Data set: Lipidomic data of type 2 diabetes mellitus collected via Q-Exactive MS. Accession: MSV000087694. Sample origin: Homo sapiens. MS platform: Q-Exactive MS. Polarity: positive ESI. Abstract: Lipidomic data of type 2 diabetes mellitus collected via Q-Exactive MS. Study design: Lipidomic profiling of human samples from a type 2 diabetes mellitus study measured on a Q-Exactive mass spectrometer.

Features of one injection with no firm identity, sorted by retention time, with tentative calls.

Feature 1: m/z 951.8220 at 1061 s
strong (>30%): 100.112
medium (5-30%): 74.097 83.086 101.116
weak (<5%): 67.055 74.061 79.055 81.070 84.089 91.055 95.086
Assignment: Ion formula probably C61H108NO6+. What was isolated is the M+1 isotope of that ion.

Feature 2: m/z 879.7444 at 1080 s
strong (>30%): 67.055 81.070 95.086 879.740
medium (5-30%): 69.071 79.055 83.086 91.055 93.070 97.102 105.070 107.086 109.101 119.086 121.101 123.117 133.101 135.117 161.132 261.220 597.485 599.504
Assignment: By mass alone: 123.117 C9H15+, 121.101 C9H13+, 119.086 C9H11+, 109.101 C8H13+, 107.086 C8H11+, 105.070 C8H9+, 97.102 C7H13+, 95.086 C7H11+, 93.070 C7H9+, 91.055 C7H7+, 83.086 C6H11+, 81.070 C6H9+, 79.055 C6H7+, 69.071 C5H9+. Possible markers: 91.055 (benzyl or tropylium). Formula: undetermined. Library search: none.

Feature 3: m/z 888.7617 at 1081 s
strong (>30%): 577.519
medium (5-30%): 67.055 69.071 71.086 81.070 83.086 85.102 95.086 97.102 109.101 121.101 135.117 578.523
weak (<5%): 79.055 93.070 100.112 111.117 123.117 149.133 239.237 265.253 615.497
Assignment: The ion is C55H102NO7+.

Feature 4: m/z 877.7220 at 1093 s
strong (>30%): 334.250 [C21H34O3+•] 877.725 [C55H98NaO6+ precursor]
medium (5-30%): 67.055 [C5H7+] 69.071 [C5H9+] 79.055 [C6H7+] 81.070 [C6H9+] 83.086 [C6H11+] 93.070 [C7H9+] 95.086 [C7H11+] 97.102 [C7H13+] 100.113 107.086 [C8H11+] 109.101 [C8H13+] 121.101 [C9H13+] 123.117 [C9H15+] 316.240 [C21H32O2+•] 335.253 575.501 [C35H68NaO4+] 578.462 596.479 [C37H65NaO4+•] 597.483 598.480
Assignment: Ion formula probably C55H98NaO6+.

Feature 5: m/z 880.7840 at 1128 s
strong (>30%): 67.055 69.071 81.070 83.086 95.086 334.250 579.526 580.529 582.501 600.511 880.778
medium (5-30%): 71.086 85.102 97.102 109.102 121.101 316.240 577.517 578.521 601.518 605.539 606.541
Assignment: By mass alone: 121.101 C9H13+, 109.102 C8H13+, 97.102 C7H13+, 95.086 C7H11+, 85.102 C6H13+, 83.086 C6H11+, 81.070 C6H9+, 71.086 C5H11+. Formula: undetermined. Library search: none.

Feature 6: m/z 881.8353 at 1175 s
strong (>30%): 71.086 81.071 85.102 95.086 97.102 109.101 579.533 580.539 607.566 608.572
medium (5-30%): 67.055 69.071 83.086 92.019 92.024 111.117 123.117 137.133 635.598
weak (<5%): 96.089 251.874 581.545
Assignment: The ion is C55H110NO6+. Likely class: Glycerolipids. What was isolated is the M+1 isotope of that ion.

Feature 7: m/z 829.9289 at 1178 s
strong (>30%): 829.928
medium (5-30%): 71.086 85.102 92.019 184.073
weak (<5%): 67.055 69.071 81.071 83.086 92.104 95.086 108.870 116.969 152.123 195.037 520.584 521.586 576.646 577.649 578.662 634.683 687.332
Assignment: By mass alone: 95.086 C7H11+, 85.102 C6H13+, 83.086 C6H11+, 81.071 C6H9+. Formula: undetermined. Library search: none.
